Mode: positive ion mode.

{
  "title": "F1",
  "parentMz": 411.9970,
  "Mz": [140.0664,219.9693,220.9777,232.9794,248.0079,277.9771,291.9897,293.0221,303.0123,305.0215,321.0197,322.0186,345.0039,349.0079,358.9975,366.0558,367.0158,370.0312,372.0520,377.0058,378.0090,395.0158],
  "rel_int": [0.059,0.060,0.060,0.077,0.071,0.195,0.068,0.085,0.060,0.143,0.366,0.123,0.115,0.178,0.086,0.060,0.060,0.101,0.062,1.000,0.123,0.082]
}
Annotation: Unassigned. Retention 0.8 min.

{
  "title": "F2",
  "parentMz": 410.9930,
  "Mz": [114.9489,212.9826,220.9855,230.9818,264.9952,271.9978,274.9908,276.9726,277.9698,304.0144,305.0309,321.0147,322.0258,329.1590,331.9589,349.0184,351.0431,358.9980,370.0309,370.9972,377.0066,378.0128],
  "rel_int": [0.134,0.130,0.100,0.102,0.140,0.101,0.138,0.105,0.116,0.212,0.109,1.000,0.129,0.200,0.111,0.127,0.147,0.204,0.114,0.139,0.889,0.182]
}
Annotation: Formula candidates: C10H13N4O8P2S+ (78% of fragment height). Retention 0.8 min.

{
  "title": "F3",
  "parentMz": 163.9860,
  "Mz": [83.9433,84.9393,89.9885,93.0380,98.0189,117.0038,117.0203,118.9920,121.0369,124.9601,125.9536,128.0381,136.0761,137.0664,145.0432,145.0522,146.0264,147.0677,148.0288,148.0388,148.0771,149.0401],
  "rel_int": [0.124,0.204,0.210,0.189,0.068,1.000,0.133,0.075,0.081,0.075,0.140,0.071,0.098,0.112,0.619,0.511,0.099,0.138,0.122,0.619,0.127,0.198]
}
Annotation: Unassigned. Retention 0.8 min.

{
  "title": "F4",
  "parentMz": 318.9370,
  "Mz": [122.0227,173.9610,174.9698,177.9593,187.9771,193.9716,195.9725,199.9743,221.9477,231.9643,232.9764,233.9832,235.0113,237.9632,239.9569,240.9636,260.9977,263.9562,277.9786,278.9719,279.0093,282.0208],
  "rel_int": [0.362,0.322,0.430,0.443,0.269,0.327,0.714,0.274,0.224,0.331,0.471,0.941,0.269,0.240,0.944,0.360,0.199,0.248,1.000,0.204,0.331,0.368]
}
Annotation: Reads as inorganic or metal-containing ion. (p = 0.65). Retention 0.8 min.

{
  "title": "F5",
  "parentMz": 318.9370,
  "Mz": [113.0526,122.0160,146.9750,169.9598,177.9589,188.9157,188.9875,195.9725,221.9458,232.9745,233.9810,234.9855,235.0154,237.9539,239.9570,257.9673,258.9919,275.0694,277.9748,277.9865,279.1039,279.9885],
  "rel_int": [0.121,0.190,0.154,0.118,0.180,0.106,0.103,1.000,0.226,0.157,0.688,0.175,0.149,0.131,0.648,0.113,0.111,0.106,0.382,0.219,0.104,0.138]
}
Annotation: Reads as inorganic or metal-containing ion. (p = 0.65). Retention 0.8 min.

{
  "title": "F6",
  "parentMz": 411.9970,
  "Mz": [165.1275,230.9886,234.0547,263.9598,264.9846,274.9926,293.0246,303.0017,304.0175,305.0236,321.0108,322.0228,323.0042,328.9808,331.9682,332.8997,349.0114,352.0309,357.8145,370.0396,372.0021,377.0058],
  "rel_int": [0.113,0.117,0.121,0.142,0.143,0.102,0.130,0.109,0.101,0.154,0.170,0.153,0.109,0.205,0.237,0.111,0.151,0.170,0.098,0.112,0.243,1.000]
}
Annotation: Not annotated. Retention 0.8 min.

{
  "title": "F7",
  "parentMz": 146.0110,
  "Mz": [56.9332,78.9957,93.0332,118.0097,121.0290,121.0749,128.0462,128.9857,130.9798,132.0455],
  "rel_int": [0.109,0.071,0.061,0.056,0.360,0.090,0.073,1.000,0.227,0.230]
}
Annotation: Reads as inorganic or metal-containing ion. (p = 0.80). Retention 0.8 min.

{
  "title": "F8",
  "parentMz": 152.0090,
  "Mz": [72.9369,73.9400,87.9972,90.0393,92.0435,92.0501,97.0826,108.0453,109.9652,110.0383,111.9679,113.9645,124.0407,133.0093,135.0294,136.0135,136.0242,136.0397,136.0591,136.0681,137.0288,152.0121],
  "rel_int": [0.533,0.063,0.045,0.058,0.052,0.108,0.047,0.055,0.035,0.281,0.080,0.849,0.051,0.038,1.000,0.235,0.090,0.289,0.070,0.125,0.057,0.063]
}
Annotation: Unassigned. Retention 0.8 min.

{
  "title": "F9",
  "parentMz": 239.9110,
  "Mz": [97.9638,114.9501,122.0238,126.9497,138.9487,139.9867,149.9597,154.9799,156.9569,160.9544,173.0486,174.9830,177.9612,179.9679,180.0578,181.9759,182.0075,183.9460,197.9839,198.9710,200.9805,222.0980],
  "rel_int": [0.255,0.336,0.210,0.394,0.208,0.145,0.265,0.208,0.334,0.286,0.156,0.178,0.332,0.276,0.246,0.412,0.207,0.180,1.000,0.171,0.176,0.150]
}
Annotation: Reads as inorganic or metal-containing ion. (p = 0.65). Retention 0.8 min.

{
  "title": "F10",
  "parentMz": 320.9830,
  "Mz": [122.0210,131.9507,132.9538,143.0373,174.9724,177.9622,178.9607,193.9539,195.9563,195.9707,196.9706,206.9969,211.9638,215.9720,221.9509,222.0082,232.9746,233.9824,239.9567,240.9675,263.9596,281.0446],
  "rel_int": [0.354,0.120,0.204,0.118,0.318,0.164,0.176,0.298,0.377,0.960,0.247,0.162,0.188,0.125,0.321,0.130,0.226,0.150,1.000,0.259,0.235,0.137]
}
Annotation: Reads as inorganic or metal-containing ion. (p = 0.65). Retention 0.8 min.

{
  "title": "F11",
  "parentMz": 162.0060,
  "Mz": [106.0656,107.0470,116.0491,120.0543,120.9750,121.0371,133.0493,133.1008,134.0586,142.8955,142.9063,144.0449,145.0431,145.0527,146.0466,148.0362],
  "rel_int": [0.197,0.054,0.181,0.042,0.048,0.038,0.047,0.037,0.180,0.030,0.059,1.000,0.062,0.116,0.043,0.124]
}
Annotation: Unassigned. Retention 0.8 min.

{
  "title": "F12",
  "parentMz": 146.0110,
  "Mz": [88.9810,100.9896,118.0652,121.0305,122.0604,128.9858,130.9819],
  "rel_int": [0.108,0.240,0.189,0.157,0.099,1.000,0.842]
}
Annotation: Reads as inorganic or metal-containing ion. A better scan would help confirm this. (p = 0.78). Retention 0.8 min.

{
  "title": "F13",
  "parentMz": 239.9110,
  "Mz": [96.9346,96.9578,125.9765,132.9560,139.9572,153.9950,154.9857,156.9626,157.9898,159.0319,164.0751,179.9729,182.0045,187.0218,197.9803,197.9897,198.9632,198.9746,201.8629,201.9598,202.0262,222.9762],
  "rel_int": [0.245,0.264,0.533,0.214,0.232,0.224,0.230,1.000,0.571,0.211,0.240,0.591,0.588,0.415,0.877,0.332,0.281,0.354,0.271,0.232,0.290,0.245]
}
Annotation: Reads as inorganic or metal-containing ion. (p = 0.65). Retention 0.8 min.

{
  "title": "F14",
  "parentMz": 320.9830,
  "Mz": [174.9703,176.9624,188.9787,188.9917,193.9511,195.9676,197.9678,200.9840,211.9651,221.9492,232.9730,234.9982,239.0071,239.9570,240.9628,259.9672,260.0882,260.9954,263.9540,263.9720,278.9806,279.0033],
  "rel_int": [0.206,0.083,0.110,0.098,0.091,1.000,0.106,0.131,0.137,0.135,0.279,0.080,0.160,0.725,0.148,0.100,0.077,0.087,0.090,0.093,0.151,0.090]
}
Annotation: Reads as inorganic or metal-containing ion. (p = 0.65). Retention 0.8 min.

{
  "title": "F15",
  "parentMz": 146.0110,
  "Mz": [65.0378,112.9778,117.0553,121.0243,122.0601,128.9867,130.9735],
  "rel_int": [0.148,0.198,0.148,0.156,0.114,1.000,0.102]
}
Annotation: Reads as inorganic or metal-containing ion. A better scan would help confirm this. (p = 0.78). Retention 0.8 min.

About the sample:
Organism or sample type: Lecanicillium psalliotae
Mass spectrometer: Xevo TQ MS
Strain: H35
Medium: brown rice
Title: L psaliote H35 pure compared on three substrates
